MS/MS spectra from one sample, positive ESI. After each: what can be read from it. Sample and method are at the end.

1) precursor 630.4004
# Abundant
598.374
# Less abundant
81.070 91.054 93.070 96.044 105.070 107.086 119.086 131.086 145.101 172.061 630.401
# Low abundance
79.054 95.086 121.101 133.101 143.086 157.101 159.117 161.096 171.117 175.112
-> Best ion formula, uncertain: C36H56NO8+. Estimated probability 0.88. Retention time: 565 s.

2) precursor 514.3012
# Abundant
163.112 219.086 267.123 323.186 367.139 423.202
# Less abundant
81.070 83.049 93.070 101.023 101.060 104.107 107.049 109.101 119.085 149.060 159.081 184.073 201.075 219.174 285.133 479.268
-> C26H44NO9+; most likely C26H40O9 as [M+NH4]+. No structure assigned. Estimated probability 0.97. Retention time: 565 s.
Structure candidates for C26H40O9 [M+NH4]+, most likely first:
- CC(C)(C)c1cc(CCC(=O)OCC(CO)(CO)COC(=O)CCC(=O)O)cc(C(C)(C)C)c1O (in silico) 17%
- none of these 83%

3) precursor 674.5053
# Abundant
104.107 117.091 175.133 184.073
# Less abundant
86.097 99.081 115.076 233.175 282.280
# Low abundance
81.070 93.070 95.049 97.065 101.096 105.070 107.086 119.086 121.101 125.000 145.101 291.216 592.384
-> Fragments with one fitting formula: 117.091 C6H13O2+, 115.076 C6H11O2+, 104.107 C5H14NO+, 99.081 C6H11O+, 86.097 C5H12N+. Retention time: 567 s.

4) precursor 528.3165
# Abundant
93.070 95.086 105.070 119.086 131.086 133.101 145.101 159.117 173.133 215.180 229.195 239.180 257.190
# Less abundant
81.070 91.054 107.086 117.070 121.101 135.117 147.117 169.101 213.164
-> Best ion formula, uncertain: C27H46NO9+. Estimated probability 0.60. Retention time: 570 s.

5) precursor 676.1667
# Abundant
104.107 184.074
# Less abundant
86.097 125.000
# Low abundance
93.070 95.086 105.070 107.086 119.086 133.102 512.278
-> Tentative formulas, best first: C34H30NO14+ 0.57. Fragments with one fitting formula: 104.107 C5H14NO+, 86.097 C5H12N+. Retention time: 571 s.

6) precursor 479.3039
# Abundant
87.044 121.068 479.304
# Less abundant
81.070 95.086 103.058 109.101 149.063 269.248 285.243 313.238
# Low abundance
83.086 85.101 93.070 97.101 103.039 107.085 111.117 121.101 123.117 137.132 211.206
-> Tentative formulas, best first: C24H47O7S+ 0.84. The first would be C24H46O7S as [M+H]+. Fragments with one fitting formula: 109.101 C8H13+, 103.039 C4H7O3+, 95.086 C7H11+, 87.044 C4H7O2+, 81.070 C6H9+. Retention time: 572 s.

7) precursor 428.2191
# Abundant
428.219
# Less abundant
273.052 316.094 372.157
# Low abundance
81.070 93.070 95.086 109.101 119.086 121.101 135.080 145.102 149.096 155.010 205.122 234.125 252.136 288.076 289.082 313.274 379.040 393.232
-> Reads as metal adduct ion. Estimated probability 0.66. Retention time: 573 s.

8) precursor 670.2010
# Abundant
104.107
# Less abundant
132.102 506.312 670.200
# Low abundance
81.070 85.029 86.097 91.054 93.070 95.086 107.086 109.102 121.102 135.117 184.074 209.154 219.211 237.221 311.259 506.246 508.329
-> Fragments with one fitting formula: 132.102 C6H14NO2+, 104.107 C5H14NO+. Retention time: 573 s.

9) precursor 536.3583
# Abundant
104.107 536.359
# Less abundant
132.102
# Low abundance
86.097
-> Likely LDGCC 20:5, CCC=CCC=CCC=CCC=CCC=CCCCC(=O)OCC(O)COC(OCC[N+](C)(C)C)C(=O)[O-] or a close isomer (C30H49NO7, [M+H]+). A better scan would help confirm this. Estimated probability 0.72. Retention time: 575 s.
Structure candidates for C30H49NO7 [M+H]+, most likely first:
- LDGCC 20:5, CCC=CCC=CCC=CCC=CCC=CCCCC(=O)OCC(O)COC(OCC[N+](C)(C)C)C(=O)[O-] 22%
- none of these 78%

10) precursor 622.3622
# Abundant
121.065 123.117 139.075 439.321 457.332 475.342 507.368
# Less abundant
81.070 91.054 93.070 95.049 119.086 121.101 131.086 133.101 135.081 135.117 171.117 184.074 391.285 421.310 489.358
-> Best ion formula, uncertain: C30H56NO10S+. Estimated probability 0.75. Retention time: 576 s.

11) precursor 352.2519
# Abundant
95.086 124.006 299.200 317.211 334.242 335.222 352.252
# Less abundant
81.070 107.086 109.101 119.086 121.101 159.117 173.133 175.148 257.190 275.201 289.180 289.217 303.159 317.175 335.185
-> Best ion formula, uncertain: C17H38NO4S+. Estimated probability 0.64. Retention time: 577 s.

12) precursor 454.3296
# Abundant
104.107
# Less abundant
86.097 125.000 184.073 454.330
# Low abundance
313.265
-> Probably LPC O-14:0, C22H48NO6P, as [M+H]+. Estimated probability 0.80. Retention time: 577 s.

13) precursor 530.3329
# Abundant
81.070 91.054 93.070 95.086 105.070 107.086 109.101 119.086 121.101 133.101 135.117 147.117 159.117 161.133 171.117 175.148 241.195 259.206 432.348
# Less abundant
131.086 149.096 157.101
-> Ion formula C27H48NO9+; adduct and structure open. Estimated probability 0.97. Retention time: 578 s.

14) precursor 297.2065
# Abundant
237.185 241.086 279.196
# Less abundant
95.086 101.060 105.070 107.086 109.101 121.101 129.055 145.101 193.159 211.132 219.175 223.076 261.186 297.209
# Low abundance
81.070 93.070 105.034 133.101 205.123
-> Best ion formula, uncertain: C17H29O4+. Estimated probability 0.84. Retention time: 579 s.

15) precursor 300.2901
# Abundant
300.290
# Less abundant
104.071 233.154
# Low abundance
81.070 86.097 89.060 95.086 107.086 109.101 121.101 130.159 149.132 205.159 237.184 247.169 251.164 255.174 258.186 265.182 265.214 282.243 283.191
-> C18H38NO2+; most likely C18H37NO2 as [M+H]+. No structure assigned. Estimated probability 0.77. Retention time: 579 s.

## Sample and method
Source given for the study: Ocean Environmental Samples
Acquired on: Q Exactive
Study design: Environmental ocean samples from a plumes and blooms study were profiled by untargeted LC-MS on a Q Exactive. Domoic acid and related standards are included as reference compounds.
Sample: method: Q Exactive LC-MS
Data set: 220420 PlumesBlooms EnvMetabOrbi
